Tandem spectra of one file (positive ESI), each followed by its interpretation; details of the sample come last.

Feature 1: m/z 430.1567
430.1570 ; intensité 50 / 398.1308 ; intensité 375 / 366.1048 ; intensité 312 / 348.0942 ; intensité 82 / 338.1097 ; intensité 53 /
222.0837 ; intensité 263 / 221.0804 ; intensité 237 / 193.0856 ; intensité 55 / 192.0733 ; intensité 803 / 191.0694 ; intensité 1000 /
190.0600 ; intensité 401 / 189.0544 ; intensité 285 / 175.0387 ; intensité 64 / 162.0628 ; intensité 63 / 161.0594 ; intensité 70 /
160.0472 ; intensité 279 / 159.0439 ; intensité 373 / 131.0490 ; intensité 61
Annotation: Tentative composition C23H25O8+. What was isolated is the M+1 isotope of that ion. tR 4.8 min.

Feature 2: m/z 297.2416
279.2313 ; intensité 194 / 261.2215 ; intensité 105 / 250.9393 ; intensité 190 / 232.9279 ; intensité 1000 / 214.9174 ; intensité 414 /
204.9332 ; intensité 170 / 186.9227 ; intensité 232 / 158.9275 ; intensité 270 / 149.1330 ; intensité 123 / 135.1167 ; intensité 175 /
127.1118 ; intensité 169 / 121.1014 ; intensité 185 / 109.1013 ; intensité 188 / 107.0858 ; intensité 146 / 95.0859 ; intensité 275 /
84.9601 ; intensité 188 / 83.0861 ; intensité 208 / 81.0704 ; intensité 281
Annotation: The ion is C18H33O3+. Much of the strong signal is not assigned to this ion. tR 5.0 min.

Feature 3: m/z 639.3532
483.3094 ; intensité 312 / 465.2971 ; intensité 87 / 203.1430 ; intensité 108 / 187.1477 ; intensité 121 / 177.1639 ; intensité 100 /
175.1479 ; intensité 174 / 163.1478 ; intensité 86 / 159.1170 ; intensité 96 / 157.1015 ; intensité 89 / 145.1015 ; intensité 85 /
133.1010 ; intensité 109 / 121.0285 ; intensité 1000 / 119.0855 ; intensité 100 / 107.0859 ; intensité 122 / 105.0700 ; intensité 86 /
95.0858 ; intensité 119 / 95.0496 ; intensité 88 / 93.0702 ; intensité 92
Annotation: Small ions: 159.1170 C12H15+, 157.1015 C12H13+, 145.1015 C11H13+, 133.1010 C10H13+, 119.0855 C9H11+, 107.0859 C8H11+, 105.0700 C8H9+, 95.0858 C7H11+, 95.0496 C6H7O+, 93.0702 C7H9+. tR 5.1 min.

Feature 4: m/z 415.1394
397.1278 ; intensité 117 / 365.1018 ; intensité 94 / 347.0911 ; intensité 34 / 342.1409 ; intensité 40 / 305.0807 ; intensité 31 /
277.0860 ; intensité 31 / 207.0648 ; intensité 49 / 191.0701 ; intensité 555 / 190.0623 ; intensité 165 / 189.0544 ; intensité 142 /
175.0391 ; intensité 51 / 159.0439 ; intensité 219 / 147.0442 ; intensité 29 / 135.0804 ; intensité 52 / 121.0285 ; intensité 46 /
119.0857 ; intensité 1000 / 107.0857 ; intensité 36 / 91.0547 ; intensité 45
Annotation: Formula candidates: C22H23O8+ (94% of fragment height). Assuming C22H23O8+: fragment formulas: 397.1278 C22H21O7+, 365.1018 C21H17O6+, 207.0648 C11H11O4+, 191.0701 C11H11O3+, 189.0544 C11H9O3+, 175.0391 C10H7O3+, 159.0439 C10H7O2+, 135.0804 C9H11O+, 121.0285 C7H5O2+, 119.0857 C9H11+, 91.0547 C7H7+. tR 5.3 min.

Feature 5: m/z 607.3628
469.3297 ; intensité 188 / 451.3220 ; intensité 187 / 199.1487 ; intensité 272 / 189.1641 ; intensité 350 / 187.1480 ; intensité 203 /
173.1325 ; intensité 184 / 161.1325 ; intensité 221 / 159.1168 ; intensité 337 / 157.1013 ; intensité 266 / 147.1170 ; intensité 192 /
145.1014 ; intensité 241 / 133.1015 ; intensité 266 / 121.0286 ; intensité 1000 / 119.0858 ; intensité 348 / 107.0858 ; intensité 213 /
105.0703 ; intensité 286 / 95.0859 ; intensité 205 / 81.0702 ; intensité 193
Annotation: Tentative composition C37H51O7+. Confidence 0.55. tR 5.4 min.
Peaks:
  81.0702: C6H9+
  95.0859: C7H11+
  105.0703: C8H9+
  107.0858: C8H11+
  119.0858: C9H11+
  121.0286: C7H5O2+
  133.1015: C10H13+
  145.1014: C11H13+
  147.1170: C11H15+
  157.1013: C12H13+
  159.1168: C12H15+
  161.1325: C12H17+
  173.1325: C13H17+
  187.1480: C14H19+
  189.1641: C14H21+
  199.1487: C15H19+
  451.3220: C30H43O3+

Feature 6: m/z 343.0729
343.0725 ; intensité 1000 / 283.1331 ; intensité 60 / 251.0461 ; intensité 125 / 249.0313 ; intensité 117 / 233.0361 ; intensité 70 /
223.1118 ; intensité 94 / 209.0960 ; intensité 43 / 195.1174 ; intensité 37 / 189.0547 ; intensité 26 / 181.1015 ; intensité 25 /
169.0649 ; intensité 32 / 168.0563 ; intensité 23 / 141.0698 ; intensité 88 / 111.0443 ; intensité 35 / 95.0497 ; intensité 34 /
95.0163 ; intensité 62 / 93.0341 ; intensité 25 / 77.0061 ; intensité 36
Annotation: Small ions: 141.0698 C11H9+, 111.0443 C6H7O2+, 95.0497 C6H7O+, 93.0341 C6H5O+. tR 5.4 min.

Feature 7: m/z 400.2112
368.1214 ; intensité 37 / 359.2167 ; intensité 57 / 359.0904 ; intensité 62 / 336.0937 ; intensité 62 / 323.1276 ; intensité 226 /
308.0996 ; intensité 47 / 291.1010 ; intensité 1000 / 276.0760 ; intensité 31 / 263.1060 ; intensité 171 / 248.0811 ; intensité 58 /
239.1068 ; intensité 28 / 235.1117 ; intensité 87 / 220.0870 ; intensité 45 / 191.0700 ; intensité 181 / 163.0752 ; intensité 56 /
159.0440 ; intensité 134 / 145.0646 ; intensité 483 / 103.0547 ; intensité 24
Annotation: Tentative composition C23H30NO5+. Much of the strong signal is not assigned to this ion. tR 5.5 min.

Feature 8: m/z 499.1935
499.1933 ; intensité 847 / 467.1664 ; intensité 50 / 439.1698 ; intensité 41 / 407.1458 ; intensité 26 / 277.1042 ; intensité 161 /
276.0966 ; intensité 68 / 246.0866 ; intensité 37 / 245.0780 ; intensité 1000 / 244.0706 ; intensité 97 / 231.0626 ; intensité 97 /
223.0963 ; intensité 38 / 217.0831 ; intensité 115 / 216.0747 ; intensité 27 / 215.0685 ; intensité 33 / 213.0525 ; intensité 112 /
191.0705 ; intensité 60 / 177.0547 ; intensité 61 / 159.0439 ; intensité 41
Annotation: Tentative composition C25H32NaO9+. Confidence 0.83. tR 5.7 min.
Peaks:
  159.0439: C10H7O2+
  177.0547: C10H9O3+
  191.0705: C11H11O3+
  213.0525: C11H10NaO3+
  217.0831: C11H14NaO3+
  231.0626: C11H12NaO4+
  245.0780: C12H14NaO4+
  277.1042: C13H18NaO5+
  499.1933: C25H32NaO9+ (precursor)

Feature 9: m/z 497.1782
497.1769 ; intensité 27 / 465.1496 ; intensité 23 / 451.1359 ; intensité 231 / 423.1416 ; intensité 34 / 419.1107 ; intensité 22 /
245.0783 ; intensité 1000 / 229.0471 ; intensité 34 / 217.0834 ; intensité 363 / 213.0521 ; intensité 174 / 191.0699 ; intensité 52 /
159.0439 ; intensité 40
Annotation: Formula candidates: C25H30NaO9+ (87% of fragment height). tR 5.7 min.

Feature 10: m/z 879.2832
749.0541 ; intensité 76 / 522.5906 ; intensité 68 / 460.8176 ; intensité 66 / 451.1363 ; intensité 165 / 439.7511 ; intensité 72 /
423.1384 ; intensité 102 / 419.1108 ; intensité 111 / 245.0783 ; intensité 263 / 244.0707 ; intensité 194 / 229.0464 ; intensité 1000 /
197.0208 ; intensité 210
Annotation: Tentative composition C46H48NaO16+. Confidence 0.87. tR 6.1 min.
Peaks:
  197.0208: C10H6NaO3+
  244.0707: C12H13NaO4+•
  245.0783: C12H14NaO4+
  419.1108: C22H20NaO7+
  423.1384: C31H19O2+
  451.1363: C23H24NaO8+

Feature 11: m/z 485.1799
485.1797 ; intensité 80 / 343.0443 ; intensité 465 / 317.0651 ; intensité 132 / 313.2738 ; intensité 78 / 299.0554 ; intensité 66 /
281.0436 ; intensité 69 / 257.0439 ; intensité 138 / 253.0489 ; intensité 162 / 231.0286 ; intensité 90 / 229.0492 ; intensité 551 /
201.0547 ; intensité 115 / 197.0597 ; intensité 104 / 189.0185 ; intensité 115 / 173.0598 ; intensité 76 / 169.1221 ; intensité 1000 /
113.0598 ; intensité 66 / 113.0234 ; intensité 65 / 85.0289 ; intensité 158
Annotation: Tentative composition C26H29O9+. Confidence 0.53. tR 6.1 min.
Peaks:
  85.0289: C4H5O2+
  113.0234: C5H5O3+
  113.0598: C6H9O2+
  169.1221: C10H17O2+
  173.0598: C11H9O2+
  197.0597: C13H9O2+
  201.0547: C12H9O3+
  229.0492: C13H9O4+
  231.0286: C12H7O5+
  253.0489: C15H9O4+
  257.0439: C14H9O5+
  299.0554: C16H11O6+
  317.0651: C16H13O7+
  343.0443: C17H11O8+
  485.1797: C26H29O9+ (precursor)
Candidates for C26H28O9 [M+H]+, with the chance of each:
  COc1cc(C2c3cc4c(cc3C(OC(=O)CC(C)C)C3COC(=O)C23)OCO4)cc(OC)c1O, p=7%
  CCCC(=O)OC1c2cc3c(cc2C(c2cc(OC)c(OC)c(OC)c2)C2C(=O)OCC12)OCO3, p=3%
  something else, p=90%

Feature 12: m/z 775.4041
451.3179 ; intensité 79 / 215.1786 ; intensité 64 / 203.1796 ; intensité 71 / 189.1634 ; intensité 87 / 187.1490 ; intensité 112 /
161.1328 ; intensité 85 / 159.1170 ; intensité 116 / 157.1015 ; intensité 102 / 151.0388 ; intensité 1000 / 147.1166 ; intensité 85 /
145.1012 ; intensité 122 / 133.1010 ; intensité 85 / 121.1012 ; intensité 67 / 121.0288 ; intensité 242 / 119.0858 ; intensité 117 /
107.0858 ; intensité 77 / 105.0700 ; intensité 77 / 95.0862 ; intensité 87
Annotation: Small ions: 161.1328 C12H17+, 159.1170 C12H15+, 157.1015 C12H13+, 147.1166 C11H15+, 145.1012 C11H13+, 133.1010 C10H13+, 121.1012 C9H13+, 119.0858 C9H11+, 107.0858 C8H11+, 105.0700 C8H9+, 95.0862 C7H11+. tR 6.1 min.

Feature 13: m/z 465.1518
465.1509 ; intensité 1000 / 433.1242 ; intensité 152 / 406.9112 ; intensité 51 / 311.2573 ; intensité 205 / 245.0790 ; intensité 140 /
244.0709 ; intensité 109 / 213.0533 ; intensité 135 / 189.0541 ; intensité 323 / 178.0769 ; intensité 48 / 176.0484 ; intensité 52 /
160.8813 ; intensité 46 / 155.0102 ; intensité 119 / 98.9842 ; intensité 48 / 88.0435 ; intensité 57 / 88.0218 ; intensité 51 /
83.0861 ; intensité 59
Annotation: Tentative composition C24H26NaO8+. Confidence 0.74. tR 6.3 min.
Peaks:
  83.0861: C6H11+
  189.0541: C11H9O3+
  213.0533: C11H10NaO3+
  244.0709: C12H13NaO4+•
  245.0790: C12H14NaO4+
  465.1509: C24H26NaO8+ (precursor)

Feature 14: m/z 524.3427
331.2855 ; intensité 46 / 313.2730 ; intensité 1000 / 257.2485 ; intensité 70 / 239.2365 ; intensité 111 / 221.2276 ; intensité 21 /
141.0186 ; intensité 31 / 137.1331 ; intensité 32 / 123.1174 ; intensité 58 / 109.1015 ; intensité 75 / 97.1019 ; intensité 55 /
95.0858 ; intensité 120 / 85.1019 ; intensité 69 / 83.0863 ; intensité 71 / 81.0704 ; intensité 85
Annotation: Ion C25H50NO10+, likely [M+NH4]+ of C25H46O10; structure open. tR 6.5 min.

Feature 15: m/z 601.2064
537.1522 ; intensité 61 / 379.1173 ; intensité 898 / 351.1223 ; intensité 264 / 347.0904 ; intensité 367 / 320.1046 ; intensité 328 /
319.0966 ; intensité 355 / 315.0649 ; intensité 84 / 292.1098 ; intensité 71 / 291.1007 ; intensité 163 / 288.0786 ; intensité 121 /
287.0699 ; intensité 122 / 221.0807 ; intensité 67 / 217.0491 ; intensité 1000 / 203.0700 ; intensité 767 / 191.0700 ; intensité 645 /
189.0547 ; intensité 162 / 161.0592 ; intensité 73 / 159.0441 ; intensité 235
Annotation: Tentative composition C34H33O10+. Confidence 0.55. tR 6.5 min.
Peaks:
  159.0441: C10H7O2+
  161.0592: C10H9O2+
  189.0547: C11H9O3+
  191.0700: C11H11O3+
  203.0700: C12H11O3+
  217.0491: C12H9O4+
  221.0807: C12H13O4+
  287.0699: C19H11O3+
  288.0786: C19H12O3+•
  315.0649: C20H11O4+
  319.0966: C20H15O4+
  320.1046: C20H16O4+•
  351.1223: C21H19O5+
  379.1173: C22H19O6+
Candidates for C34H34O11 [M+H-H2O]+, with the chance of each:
  kadsuphilol F, CC=C(C)C(=O)OC1C2=CC(OC)=C(OC)C(=O)C23COc2c4c(cc(c23)C(OC(=O)c2ccccc2)C(C)C1(C)O)OCO4, p=8%
  kadsuphilol E, CC=C(C)C(=O)OC1c2cc3c(c4c2C2(CO4)C(=O)C(OC)=C(OC)C=C2C(OC(=O)c2ccccc2)C(C)(O)C1C)OCO3, p=5%
  something else, p=87%

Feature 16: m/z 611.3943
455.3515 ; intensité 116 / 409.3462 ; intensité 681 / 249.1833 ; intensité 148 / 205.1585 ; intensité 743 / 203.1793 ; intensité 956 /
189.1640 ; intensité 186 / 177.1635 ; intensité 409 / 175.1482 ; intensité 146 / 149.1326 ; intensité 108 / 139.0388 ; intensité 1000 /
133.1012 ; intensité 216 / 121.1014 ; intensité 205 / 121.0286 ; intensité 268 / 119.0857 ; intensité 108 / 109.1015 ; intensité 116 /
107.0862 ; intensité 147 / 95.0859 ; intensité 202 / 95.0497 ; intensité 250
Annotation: Tentative composition C37H55O7+. Confidence 0.53. tR 6.6 min.
Peaks:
  95.0497: C6H7O+
  95.0859: C7H11+
  107.0862: C8H11+
  109.1015: C8H13+
  119.0857: C9H11+
  121.0286: C7H5O2+
  121.1014: C9H13+
  133.1012: C10H13+
  139.0388: C7H7O3+
  149.1326: C11H17+
  175.1482: C13H19+
  177.1635: C13H21+
  189.1640: C14H21+
  203.1793: C15H23+
  205.1585: C14H21O+
  409.3462: C29H45O+
  455.3515: C30H47O3+

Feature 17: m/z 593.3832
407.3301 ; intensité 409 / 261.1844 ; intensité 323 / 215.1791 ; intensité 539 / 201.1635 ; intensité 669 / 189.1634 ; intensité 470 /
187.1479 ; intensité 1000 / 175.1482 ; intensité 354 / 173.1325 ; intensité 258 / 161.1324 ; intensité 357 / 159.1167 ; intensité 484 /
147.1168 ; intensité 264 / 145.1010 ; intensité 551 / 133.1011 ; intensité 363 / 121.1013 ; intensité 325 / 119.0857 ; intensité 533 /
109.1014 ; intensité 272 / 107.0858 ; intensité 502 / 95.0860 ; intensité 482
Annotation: Formula candidates: C37H53O6+ (100% of fragment height). Assuming C37H53O6+: assigned ions: 407.3301 C29H43O+, 261.1844 C17H25O2+, 215.1791 C16H23+, 201.1635 C15H21+, 189.1634 C14H21+, 187.1479 C14H19+, 175.1482 C13H19+, 173.1325 C13H17+, 161.1324 C12H17+, 159.1167 C12H15+, 147.1168 C11H15+, 145.1010 C11H13+, 133.1011 C10H13+, 121.1013 C9H13+, 119.0857 C9H11+, 109.1014 C8H13+, 107.0858 C8H11+, 95.0860 C7H11+. tR 6.9 min.

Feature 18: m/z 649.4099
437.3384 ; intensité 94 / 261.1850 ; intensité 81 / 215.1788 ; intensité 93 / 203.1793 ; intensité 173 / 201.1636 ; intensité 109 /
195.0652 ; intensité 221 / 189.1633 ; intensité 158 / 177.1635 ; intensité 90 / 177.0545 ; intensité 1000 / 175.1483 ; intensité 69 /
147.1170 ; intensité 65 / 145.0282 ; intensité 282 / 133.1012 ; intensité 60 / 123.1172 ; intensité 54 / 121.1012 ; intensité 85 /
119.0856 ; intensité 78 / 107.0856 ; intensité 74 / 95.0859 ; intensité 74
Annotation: Tentatively Eucalyptolic acid, COc1cc(C=CC(=O)OC2C(O)CC3(C)C(CCC4(C)C3CC=C3C5CC(C)(C)CCC5(C(=O)O)CCC34C)C2(C)C)ccc1O or a related isomer (C40H56O7, [M+H]+). Class: Prenol lipids. Confidence 0.52. tR 8.0 min.
Peaks:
  95.0859: C7H11+
  107.0856: C8H11+
  119.0856: C9H11+
  121.1012: C9H13+
  123.1172: C9H15+
  133.1012: C10H13+
  145.0282: C9H5O2+
  147.1170: C11H15+
  175.1483: C13H19+
  177.0545: C10H9O3+
  177.1635: C13H21+
  189.1633: C14H21+
  195.0652: C10H11O4+
  201.1636: C15H21+
  203.1793: C15H23+
  215.1788: C16H23+
  261.1850: C17H25O2+

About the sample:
Source: Stachytarpheta cayennensis
Instrument: Q Exactive
Sample: material: plant; method: C18 reverse phase, positive mode, Q Exactive; extract: methanol-water (4:1); latitude and longitude as deposited: 21.59 N, 157.96 W
Study: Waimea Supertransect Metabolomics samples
